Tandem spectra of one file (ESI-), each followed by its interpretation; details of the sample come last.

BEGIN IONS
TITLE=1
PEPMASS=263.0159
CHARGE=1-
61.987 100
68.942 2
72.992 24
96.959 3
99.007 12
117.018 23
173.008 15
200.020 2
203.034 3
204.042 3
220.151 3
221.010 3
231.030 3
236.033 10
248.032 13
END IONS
Tentative composition C7H7N2O9-. (p = 0.70). Eluted at 1.4 min. Energy setting: 30.
Fragment ions: 72.992 = C2HO3- (loss of C5H6N2O6); 99.007 = C4H3O3- (loss of C3H4N2O6); 117.018 = C4H5O4- (loss of C3H2N2O5); 173.008 = C6H5O6- (loss of CH2N2O3)

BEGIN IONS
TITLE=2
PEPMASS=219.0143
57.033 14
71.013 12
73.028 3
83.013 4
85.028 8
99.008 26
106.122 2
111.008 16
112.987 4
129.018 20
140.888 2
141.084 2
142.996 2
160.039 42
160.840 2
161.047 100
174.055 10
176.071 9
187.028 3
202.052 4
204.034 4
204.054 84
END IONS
The ion is C7H7O8-. A better scan would help confirm this. Some main peaks are unassigned, so the spectrum may be mixed. Eluted at 1.4 min. Energy setting: 30.

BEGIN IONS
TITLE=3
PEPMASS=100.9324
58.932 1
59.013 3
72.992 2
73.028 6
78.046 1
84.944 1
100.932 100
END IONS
No formula scored well. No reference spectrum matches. Eluted at 1.4 min. Energy setting: 30.

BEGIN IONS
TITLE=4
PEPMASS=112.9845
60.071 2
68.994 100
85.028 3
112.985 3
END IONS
Likely Trifluoroacetic acid, O=C(O)C(F)(F)F (C2HF3O2, [M-H]-). A better scan would help confirm this. (p = 0.77). Eluted at 1.5 min. Energy setting: 30.
Candidates for C2HF3O2 [M-H]-, with the chance of each: Trifluoroacetic acid, O=C(O)C(F)(F)F, p=0.77; other, p=0.23
Fragment ions: 68.994 = CF3- (loss of CO2); 112.985 = precursor

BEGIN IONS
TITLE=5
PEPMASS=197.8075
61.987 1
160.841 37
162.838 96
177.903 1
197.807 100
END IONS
Likely inorganic or metal-containing ion. A better scan would help confirm this. (p = 0.76). Eluted at 1.5 min. Energy setting: 30.

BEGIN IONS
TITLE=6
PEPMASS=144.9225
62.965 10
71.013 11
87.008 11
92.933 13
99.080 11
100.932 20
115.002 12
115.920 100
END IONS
Likely inorganic or metal-containing ion. (p = 0.80). Eluted at 1.5 min. Energy setting: 30.

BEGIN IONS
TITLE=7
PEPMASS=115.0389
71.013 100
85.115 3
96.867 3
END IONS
C5H7O3-; most likely C5H8O3 as [M-H]-. No structure assigned. A better scan would help confirm this. (p = 0.77) The spectrum may be mixed. Eluted at 1.5 min. Energy setting: 30.
Fragment ions: 71.013 = C3H3O2- (loss of C2H4O)

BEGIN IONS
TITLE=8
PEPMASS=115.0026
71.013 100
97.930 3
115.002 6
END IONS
Tentatively Fumaric acid, O=C(O)C=CC(=O)O (C4H4O4, [M-H]-). A better scan would help confirm this. (p = 0.62). Eluted at 1.5 min. Energy setting: 30.
Candidates for C4H4O4 [M-H]-, with the chance of each: Fumaric acid, O=C(O)C=CC(=O)O, p=0.62; other, p=0.38
Fragment ions: 71.013 = C3H3O2- (loss of CO2); 115.002 = precursor

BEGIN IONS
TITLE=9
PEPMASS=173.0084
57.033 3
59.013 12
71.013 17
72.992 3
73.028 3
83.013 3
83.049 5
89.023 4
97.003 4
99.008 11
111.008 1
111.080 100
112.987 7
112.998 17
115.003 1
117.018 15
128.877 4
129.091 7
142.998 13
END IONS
The ion is C6H5O6-. The spectrum may be mixed. Eluted at 1.5 min. Energy setting: 30.

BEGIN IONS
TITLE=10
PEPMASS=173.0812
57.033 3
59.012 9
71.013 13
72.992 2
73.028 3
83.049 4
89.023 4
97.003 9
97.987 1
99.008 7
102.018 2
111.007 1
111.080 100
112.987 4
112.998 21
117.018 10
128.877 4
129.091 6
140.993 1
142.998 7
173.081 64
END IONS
C8H13O4-; most likely C8H14O4 as [M-H]-. No structure assigned. (p = 0.90) The spectrum may be mixed. Eluted at 1.5 min. Energy setting: 30.
Candidates for C8H14O4 [M-H]-, with the chance of each: Suberic acid, O=C(O)CCCCCCC(=O)O, p=0.22; 2,4-dimethyladipic acid, CC(CC(=O)O)CC(C)C(=O)O, p=0.07; other, p=0.71
Fragment ions: 59.012 = C2H3O2- (loss of C6H10O2); 71.013 = C3H3O2- (loss of C5H10O2); 83.049 = C5H7O- (loss of C3H6O3); 99.008 = C4H3O3- (loss of C4H10O); 111.080 = C7H11O- (loss of CH2O3); 117.018 = C4H5O4- (loss of C4H8); 129.091 = C7H13O2- (loss of CO2); 173.081 = precursor

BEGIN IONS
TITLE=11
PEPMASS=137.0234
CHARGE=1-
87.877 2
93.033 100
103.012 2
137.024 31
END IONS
Tentative composition C7H5O3-. (p = 0.54). Eluted at 1.5 min. Energy setting: 30.
Candidates for C7H6O3 [M-H]-, with the chance of each: Salicylic acid, O=C(O)c1ccccc1O, p=0.32; other, p=0.68
Fragment ions: 93.033 = C6H5O- (loss of CO2); 137.024 = precursor

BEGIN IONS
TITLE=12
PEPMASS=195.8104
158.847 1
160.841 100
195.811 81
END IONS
Likely inorganic or metal-containing ion. (p = 0.80). Eluted at 1.5 min. Energy setting: 30.

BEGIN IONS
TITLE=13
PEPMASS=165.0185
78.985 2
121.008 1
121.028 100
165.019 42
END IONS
C8H5O4-; most likely C8H6O4 as [M-H]-. No structure assigned. A better scan would help confirm this. (p = 0.90). Eluted at 1.5 min. Energy setting: 30.
Fragment ions: 121.028 = C7H5O2- (loss of CO2); 165.019 = precursor

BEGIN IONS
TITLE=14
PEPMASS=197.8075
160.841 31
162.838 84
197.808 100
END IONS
Likely inorganic or metal-containing ion. A better scan would help confirm this. (p = 0.76). Eluted at 1.5 min. Energy setting: 30.

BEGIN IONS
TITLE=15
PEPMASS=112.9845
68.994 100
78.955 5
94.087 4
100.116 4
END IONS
Likely Trifluoroacetic acid, O=C(O)C(F)(F)F (C2HF3O2, [M-H]-). Class: Carboxylic acids and derivatives. A better scan would help confirm this. (p = 0.77). Eluted at 1.5 min. Energy setting: 30.
Candidates for C2HF3O2 [M-H]-, with the chance of each: Trifluoroacetic acid, O=C(O)C(F)(F)F, p=0.77; other, p=0.23
Fragment ions: 68.994 = CF3- (loss of CO2)

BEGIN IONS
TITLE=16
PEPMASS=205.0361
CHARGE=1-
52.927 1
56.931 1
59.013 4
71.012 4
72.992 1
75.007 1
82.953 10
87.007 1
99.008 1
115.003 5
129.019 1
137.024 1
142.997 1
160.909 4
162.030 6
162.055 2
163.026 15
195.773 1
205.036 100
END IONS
By mass alone: 129.019 C5H5O4-, 115.003 C4H3O4-, 99.008 C4H3O3-, 87.007 C3H3O3-, 75.007 C2H3O3-, 72.992 C2HO3-, 71.012 C3H3O2-, 59.013 C2H3O2-. No formula scored well. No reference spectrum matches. Eluted at 1.5 min. Energy setting: 30.

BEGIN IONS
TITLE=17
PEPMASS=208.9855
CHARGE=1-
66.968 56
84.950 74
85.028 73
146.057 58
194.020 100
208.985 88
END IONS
The ion is C6H6ClO6-. A better scan would help confirm this. Eluted at 1.5 min. Energy setting: 30.

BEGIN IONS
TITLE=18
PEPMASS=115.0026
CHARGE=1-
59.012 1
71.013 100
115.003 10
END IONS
C4H3O4-; most likely C4H4O4 as [M-H]-. No structure assigned. A better scan would help confirm this. (p = 0.78). Eluted at 1.5 min. Energy setting: 30.
Fragment ions: 71.013 = C3H3O2- (loss of CO2); 115.003 = precursor

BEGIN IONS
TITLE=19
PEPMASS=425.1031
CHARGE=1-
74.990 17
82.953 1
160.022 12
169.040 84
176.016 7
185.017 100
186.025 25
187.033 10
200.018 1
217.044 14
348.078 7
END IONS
Ranked ion formulas (unconfirmed): C18H21N2O8S- (score 0.36, explains 92%). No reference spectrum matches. Eluted at 1.5 min. Energy setting: 30.

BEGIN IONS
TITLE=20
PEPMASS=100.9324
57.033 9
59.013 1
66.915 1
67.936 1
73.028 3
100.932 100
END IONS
No formula scored well. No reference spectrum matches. Eluted at 1.5 min. Energy setting: 30.

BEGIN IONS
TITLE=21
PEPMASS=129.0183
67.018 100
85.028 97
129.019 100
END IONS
The ion is C5H5O4-. A better scan would help confirm this. (p = 0.94). Eluted at 1.6 min. Energy setting: 30.
Fragment ions: 67.018 = C4H3O- (loss of CH2O3); 85.028 = C4H5O2- (loss of CO2); 129.019 = precursor

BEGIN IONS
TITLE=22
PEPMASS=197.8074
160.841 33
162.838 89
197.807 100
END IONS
Likely inorganic or metal-containing ion. A better scan would help confirm this. (p = 0.75). Eluted at 1.6 min. Energy setting: 30.

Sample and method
Species: Arabidopsis thaliana
MS platform: Thermo Q Exactive HF hybrid Orbitrap
Preparation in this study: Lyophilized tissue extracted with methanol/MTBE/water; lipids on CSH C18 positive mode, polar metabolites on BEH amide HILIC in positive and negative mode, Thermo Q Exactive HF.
Method: HILIC amide, negative mode
Material: plant tissue
Study: Arabidopsis Nit1 knockout metabolomics
Repository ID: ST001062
